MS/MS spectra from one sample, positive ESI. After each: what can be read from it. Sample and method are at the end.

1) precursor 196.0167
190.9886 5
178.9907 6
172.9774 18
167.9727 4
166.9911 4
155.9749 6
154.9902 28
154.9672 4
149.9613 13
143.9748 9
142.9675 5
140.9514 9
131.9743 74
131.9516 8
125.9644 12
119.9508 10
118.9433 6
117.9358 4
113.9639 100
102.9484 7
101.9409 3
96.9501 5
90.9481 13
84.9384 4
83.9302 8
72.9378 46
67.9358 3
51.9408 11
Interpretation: Likely inorganic or metal-containing ion. Retention time: 10.9 min.

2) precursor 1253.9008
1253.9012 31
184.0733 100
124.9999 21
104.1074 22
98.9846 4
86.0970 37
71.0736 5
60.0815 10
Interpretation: Low-mass fragments fit 104.1074 C5H14NO+, 86.0970 C5H12N+. Retention time: 10.8 min.

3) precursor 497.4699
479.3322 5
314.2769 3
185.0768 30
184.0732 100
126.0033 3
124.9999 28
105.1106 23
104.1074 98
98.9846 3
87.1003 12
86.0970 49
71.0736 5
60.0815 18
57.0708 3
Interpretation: Low-mass fragments fit 104.1074 C5H14NO+, 86.0970 C5H12N+. Retention time: 10.9 min.

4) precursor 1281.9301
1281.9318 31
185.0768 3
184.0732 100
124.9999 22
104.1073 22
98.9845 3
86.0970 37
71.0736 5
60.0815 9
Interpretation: Low-mass fragments fit 104.1073 C5H14NO+, 86.0970 C5H12N+. Retention time: 10.8 min.

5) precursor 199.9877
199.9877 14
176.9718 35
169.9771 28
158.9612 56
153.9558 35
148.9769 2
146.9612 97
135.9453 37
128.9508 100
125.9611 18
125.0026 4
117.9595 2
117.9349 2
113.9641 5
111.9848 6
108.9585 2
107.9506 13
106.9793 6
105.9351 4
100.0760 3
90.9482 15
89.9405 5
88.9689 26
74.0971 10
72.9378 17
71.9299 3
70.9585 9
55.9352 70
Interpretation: Likely inorganic or metal-containing ion. Retention time: 10.9 min.

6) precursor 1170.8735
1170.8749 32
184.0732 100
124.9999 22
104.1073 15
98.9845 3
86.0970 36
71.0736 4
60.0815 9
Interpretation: Low-mass fragments fit 104.1073 C5H14NO+, 86.0970 C5H12N+. Retention time: 10.8 min.

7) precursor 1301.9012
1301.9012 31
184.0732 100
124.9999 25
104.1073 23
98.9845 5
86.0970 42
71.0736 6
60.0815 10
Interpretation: Low-mass fragments fit 104.1073 C5H14NO+, 86.0970 C5H12N+. Retention time: 10.8 min.

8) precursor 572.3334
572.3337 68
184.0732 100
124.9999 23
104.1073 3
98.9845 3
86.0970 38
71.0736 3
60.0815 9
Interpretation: Low-mass fragments fit 86.0970 C5H12N+. Ranked ion formulas (unconfirmed): C29H51NO8P+ (score 0.25, explains 86%). Retention time: 10.8 min.

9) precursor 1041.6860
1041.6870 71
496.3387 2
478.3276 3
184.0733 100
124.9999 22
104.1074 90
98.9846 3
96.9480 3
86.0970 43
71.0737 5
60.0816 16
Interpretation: Low-mass fragments fit 104.1074 C5H14NO+, 86.0970 C5H12N+. Retention time: 10.8 min.

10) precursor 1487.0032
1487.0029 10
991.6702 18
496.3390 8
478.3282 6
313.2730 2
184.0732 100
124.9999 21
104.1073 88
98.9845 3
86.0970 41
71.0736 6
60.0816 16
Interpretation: Low-mass fragments fit 104.1073 C5H14NO+, 86.0970 C5H12N+. Retention time: 10.8 min.

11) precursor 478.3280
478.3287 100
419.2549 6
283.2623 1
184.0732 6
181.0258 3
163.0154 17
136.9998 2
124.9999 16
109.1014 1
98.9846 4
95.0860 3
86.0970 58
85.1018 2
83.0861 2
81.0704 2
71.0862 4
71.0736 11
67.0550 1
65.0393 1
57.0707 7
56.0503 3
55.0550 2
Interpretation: Probably LPC 16:0, C24H50NO7P, as [M+H-H2O]+. Retention time: 10.9 min.
Peak formulas, by exact mass: 56.0503: C3H6N+; 57.0707: C4H9+; 71.0862: C5H11+; 86.0970: C5H12N+; 95.0860: C7H11+; 98.9846: H4O4P+; 124.9999: C2H6O4P+; 163.0154: C5H8O4P+; 181.0258: C5H10O5P+; 184.0732: C5H15NO4P+; 478.3287: C24H49NO6P+ (precursor)

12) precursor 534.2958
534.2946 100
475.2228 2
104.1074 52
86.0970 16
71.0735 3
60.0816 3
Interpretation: Probably LPC 16:0, C24H50NO7P, as [M+K]+. Retention time: 10.9 min.
Peak formulas, by exact mass: 60.0816: C3H10N+; 86.0970: C5H12N+; 104.1074: C5H14NO+; 475.2228: C21H41KO7P+ loss of C3H9N; 534.2946: C24H50KNO7P+ (precursor)

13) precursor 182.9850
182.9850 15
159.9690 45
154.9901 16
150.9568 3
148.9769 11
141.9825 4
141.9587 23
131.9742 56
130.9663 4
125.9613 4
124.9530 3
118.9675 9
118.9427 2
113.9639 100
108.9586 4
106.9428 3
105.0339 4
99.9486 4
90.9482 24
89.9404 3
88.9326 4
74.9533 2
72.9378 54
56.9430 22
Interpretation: Likely inorganic or metal-containing ion. Retention time: 10.9 min.

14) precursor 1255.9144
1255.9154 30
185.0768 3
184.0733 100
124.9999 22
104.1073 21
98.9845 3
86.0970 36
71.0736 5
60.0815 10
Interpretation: Low-mass fragments fit 104.1073 C5H14NO+, 86.0970 C5H12N+. Retention time: 10.8 min.

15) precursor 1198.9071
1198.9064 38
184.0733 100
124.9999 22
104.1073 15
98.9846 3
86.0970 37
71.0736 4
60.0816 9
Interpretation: Low-mass fragments fit 104.1073 C5H14NO+, 86.0970 C5H12N+. Retention time: 10.8 min.

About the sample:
Organism: Homo sapiens
Study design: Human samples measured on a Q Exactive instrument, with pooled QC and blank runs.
Run details: method: Q Exactive
Data set: data grenoble-08-06-2020-blabla
Keywords: chu
